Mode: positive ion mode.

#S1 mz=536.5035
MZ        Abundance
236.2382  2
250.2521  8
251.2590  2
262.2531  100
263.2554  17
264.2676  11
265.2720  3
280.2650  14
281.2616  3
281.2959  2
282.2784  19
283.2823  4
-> Tentatively the lipid Cer 34:2;O2 (C34H65NO3, [M+H]+). Eluted at 540 s.
Fragment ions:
250.2521 C17H32N+
262.2531 C18H32N+
282.2784 C18H36NO+

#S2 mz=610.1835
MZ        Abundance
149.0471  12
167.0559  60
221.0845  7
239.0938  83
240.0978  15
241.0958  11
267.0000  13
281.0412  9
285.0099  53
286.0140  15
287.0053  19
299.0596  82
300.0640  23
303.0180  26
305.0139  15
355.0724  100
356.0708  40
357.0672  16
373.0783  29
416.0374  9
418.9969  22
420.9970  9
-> Likely siloxane background ion. Eluted at 585 s.

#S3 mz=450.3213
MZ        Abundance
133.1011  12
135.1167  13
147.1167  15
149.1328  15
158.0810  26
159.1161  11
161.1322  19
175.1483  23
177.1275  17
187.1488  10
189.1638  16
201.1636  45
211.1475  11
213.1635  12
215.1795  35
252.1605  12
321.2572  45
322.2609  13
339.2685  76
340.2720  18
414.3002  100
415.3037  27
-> Likely Glycoursodeoxycholic acid, CC(CCC(=O)NCC(=O)O)C1CCC2C3C(O)CC4CC(O)CCC4(C)C3CCC12C (C26H43NO5, [M+H]+). Eluted at 299 s.
Chance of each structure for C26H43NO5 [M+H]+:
Glycoursodeoxycholic acid, CC(CCC(=O)NCC(=O)O)C1CCC2C3C(O)CC4CC(O)CCC4(C)C3CCC12C (84%)
glycodeoxycholic acid, CC(CCC(=O)NCC(=O)O)C1CCC2C3CCC4CC(O)CCC4(C)C3CC(O)C12C (3%)
none of these (13%)
Fragment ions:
133.1011 C10H13+
135.1167 C10H15+
147.1167 C11H15+
149.1328 C11H17+
158.0810 C7H12NO3+ (piece *C(C)CCC(=O)NCC(=O)O)
159.1161 C12H15+
161.1322 C12H17+
175.1483 C13H19+
177.1275 C12H17O+
187.1488 C14H19+
189.1638 C14H21+
201.1636 C15H21+
211.1475 C16H19+
213.1635 C16H21+
215.1795 C16H23+
252.1605 C14H22NO3+
321.2572 C24H33+
339.2685 C24H35O+
414.3002 C26H40NO3+ loss of 2 H2O

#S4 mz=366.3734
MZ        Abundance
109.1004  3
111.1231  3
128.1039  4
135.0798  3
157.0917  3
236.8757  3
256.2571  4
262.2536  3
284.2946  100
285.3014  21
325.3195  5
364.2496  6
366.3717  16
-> Best ion formula, uncertain: C24H48NO+. Eluted at 515 s.
Fragment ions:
284.2946 C18H38NO+ loss of C6H10
366.3717 C24H48NO+ (precursor)

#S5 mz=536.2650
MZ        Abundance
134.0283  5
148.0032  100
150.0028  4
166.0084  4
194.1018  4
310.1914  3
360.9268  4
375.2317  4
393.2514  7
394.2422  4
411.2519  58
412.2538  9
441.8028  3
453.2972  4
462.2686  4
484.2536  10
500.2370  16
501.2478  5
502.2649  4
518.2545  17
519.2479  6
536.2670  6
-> Likely CC(CCC(=O)NCCS(=O)(=O)O)C1CCC2C3C(O)CC4CC(=O)CCC4(C)C3CC(O)C12C or a close isomer (C26H43NO7S, [M+Na]+). Eluted at 238 s.
Fragment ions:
375.2317 C21H36NaO2S+
411.2519 C24H36NaO4+
462.2686 C26H40NO4S+ loss of H3NaO3
518.2545 C26H41NNaO6S+ loss of H2O
536.2670 C26H43NNaO7S+ (precursor)

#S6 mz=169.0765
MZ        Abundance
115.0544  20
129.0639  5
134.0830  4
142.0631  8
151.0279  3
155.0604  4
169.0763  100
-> Likely formula C11H8N2 ([M+H]+, ion C11H9N2+). Eluted at 154 s.
Chance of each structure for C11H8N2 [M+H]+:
Norharman, c1ccc2c(c1)[nH]c1cnccc12 (10%)
Carboline, c1ccc2c(c1)[nH]c1ncccc12 (6%)
none of these (84%)
Fragment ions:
115.0544 C9H7+ loss of C2H2N2
155.0604 C10H7N2+ loss of CH2
169.0763 C11H9N2+ (precursor)

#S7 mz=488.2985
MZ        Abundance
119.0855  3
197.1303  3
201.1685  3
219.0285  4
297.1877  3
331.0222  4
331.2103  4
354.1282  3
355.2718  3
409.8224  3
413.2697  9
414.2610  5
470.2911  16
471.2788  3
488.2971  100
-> Best ion formula, uncertain: C26H43NNaO6+. Eluted at 272 s.

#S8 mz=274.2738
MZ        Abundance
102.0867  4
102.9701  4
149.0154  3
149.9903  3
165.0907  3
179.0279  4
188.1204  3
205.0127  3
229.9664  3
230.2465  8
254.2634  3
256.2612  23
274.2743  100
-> Best ion formula, uncertain: C16H36NO2+. Eluted at 288 s.

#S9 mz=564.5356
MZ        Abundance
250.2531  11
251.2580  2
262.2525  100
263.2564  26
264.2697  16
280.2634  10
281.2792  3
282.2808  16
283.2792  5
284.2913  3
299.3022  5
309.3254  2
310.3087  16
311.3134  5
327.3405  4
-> Likely formula C36H69NO3 ([M+H]+, ion C36H70NO3+). A better scan would help confirm this. Eluted at 567 s.
Fragment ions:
250.2531 C17H32N+
262.2525 C18H32N+
280.2634 C18H34NO+

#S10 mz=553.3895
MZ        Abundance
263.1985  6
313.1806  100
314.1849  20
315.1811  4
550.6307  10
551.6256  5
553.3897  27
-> Likely formula C30H58O5S ([M+Na]+, ion C30H58NaO5S+). Eluted at 531 s.
Chance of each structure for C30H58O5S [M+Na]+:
Didodecyl 3,3'-sulphinylbispropionate, CCCCCCCCCCCCOC(=O)CC[S+]([O-])CCC(=O)OCCCCCCCCCCCC (37%)
none of these (63%)
Fragment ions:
263.1985 C15H28NaO2+
313.1806 C15H30NaO3S+
553.3897 C30H58NaO5S+ (precursor)

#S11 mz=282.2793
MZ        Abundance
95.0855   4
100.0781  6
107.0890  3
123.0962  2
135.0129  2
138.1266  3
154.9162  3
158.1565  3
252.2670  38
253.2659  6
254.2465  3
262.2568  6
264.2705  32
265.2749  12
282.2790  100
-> The ion is C18H36NO+. A better scan would help confirm this. Eluted at 326 s.

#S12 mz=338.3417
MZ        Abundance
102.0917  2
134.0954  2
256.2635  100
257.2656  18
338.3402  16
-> Likely formula C22H43NO ([M+H]+, ion C22H44NO+). Likely class: Fatty Acyls. A better scan would help confirm this. Eluted at 486 s.
Fragment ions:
256.2635 C16H34NO+ loss of C6H10
338.3402 C22H44NO+ (precursor)

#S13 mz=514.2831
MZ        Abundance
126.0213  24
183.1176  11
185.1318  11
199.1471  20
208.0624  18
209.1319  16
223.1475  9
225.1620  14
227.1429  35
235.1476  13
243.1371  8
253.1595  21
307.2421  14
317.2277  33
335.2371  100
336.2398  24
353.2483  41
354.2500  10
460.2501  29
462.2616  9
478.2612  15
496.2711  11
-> [M+H]+ of C26H43NO7S; best candidate, uncertain: 7-oxo-taurodeoxycholate, CC(CCC(=O)NCCS(=O)(=O)O)C1CCC2C3C(=O)CC4CC(O)CCC4(C)C3CC(O)C12C. Eluted at 238 s.
Chance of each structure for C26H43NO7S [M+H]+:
7-oxo-taurodeoxycholate, CC(CCC(=O)NCCS(=O)(=O)O)C1CCC2C3C(=O)CC4CC(O)CCC4(C)C3CC(O)C12C (70%)
none of these (30%)
Fragment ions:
126.0213 C2H8NO3S+
183.1176 C14H15+
185.1318 C14H17+
209.1319 C16H17+
223.1475 C17H19+
227.1429 C16H19O+
235.1476 C18H19+
243.1371 C16H19O2+
253.1595 C18H21O+
307.2421 C23H31+
335.2371 C24H31O+
353.2483 C24H33O2+
460.2501 C23H40O7S+•
478.2612 C26H40NO5S+ loss of 2 H2O

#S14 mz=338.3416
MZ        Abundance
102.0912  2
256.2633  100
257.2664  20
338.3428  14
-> Likely N-cyclohexylhexadecanamide, CCCCCCCCCCCCCCCC(=O)NC1CCCCC1 or a close isomer (C22H43NO, [M+H]+). Eluted at 485 s.
Chance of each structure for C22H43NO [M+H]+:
N-cyclohexylhexadecanamide, CCCCCCCCCCCCCCCC(=O)NC1CCCCC1 (75%)
none of these (25%)
Fragment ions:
256.2633 C16H34NO+ loss of C6H10
338.3428 C22H44NO+ (precursor)

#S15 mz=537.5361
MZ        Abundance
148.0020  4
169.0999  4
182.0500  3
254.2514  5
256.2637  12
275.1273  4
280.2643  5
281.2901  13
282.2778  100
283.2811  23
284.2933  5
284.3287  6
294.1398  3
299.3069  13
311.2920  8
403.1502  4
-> The ion is C34H69N2O2+. A better scan would help confirm this. Eluted at 584 s.

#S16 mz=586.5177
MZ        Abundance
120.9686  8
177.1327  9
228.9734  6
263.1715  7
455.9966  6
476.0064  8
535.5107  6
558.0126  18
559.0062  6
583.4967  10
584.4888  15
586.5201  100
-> The ion is C36H69NNaO3+. Another ion of the same compound would help confirm this. Eluted at 567 s.

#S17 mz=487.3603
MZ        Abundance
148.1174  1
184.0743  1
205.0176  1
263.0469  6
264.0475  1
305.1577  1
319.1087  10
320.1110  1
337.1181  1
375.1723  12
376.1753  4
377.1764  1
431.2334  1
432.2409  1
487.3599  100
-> Best ion formula, uncertain: C25H52NaO7+. Another ion of the same compound would help confirm this. Eluted at 412 s.

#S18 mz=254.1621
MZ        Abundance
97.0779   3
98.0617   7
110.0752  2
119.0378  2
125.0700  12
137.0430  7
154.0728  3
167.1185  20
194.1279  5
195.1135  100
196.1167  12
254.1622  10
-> Tentatively Verpacamide A, NC(N)=NCCCC1NC(=O)C2CCCN2C1=O or a related isomer (C11H19N5O2, [M+H]+). Likely class: Carboxylic acids and derivatives. Eluted at 26 s.
Chance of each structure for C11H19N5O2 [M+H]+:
Verpacamide A, NC(N)=NCCCC1NC(=O)C2CCCN2C1=O (67%)
none of these (33%)
Fragment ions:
167.1185 C9H15N2O+ loss of C2H5N3O
194.1279 C10H16N3O+ loss of CH4N2O
195.1135 C10H15N2O2+ loss of CH5N3
254.1622 C11H20N5O2+ (precursor)

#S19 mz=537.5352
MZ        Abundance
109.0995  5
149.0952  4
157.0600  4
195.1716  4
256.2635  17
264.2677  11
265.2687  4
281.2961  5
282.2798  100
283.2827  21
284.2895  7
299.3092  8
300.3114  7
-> Tentatively N-[2-(hexadecanoylamino)ethyl]hexadecanamide, CCCCCCCCCCCCCCCC(=O)NCCNC(=O)CCCCCCCCCCCCCCC or a related isomer (C34H68N2O2, [M+H]+). Likely class: Fatty Acyls. A better scan would help confirm this. Eluted at 570 s.
Chance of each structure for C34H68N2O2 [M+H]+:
N-[2-(hexadecanoylamino)ethyl]hexadecanamide, CCCCCCCCCCCCCCCC(=O)NCCNC(=O)CCCCCCCCCCCCCCC (62%)
none of these (38%)
Fragment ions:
256.2635 C16H34NO+
264.2677 C18H34N+
281.2961 C18H37N2+
282.2798 C18H36NO+

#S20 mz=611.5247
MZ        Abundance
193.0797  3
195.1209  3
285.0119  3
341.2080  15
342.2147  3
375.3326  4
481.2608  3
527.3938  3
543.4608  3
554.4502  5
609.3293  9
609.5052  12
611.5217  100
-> Likely siloxane background ion. A better scan would help confirm this. Eluted at 581 s.

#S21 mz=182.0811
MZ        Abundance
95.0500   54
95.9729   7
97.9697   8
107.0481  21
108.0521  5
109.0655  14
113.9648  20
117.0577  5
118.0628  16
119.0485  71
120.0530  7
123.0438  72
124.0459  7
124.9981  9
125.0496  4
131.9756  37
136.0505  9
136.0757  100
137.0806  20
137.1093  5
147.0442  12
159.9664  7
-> Likely formula C9H11NO3 ([M+H]+, ion C9H12NO3+). A better scan would help confirm this. Eluted at 17 s.
Chance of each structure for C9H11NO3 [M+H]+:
Tyrosine, NC(Cc1ccc(O)cc1)C(=O)O (27%)
Adrenalone, CNCC(=O)c1ccc(O)c(O)c1 (3%)
o-Tyrosine, NC(Cc1ccccc1O)C(=O)O (3%)
none of these (67%)
Fragment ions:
95.0500 C6H7O+ loss of C3H5NO2
109.0655 C7H9O+ loss of C2H3NO2
119.0485 C8H7O+ loss of CH5NO2
123.0438 C7H7O2+ loss of C2H5NO
136.0757 C8H10NO+ loss of CH2O2
147.0442 C9H7O2+ loss of H2O + NH3

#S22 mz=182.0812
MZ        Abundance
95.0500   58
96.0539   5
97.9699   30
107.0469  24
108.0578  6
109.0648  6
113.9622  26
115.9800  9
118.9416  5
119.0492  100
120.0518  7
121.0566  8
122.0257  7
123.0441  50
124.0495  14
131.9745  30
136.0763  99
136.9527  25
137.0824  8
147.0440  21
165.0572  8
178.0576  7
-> Likely formula C9H11NO3 ([M+H]+, ion C9H12NO3+). A better scan would help confirm this. Eluted at 23 s.
Chance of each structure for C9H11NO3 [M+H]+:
Tyrosine, NC(Cc1ccc(O)cc1)C(=O)O (27%)
Adrenalone, CNCC(=O)c1ccc(O)c(O)c1 (3%)
o-Tyrosine, NC(Cc1ccccc1O)C(=O)O (3%)
none of these (67%)
Fragment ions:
95.0500 C6H7O+ loss of C3H5NO2
109.0648 C7H9O+ loss of C2H3NO2
119.0492 C8H7O+ loss of CH5NO2
123.0441 C7H7O2+ loss of C2H5NO
136.0763 C8H10NO+ loss of CH2O2
147.0440 C9H7O2+ loss of H2O + NH3

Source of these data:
Source given for the study: Chordata
MS platform: maXis
Run details: extract: methanol (100%); animal group: mammal; health: no disease reported; material: feces (bile acid extract); method: C18 reverse phase, ESI positive, maXis Impact HD
Title: TEST Bile Acids
Repository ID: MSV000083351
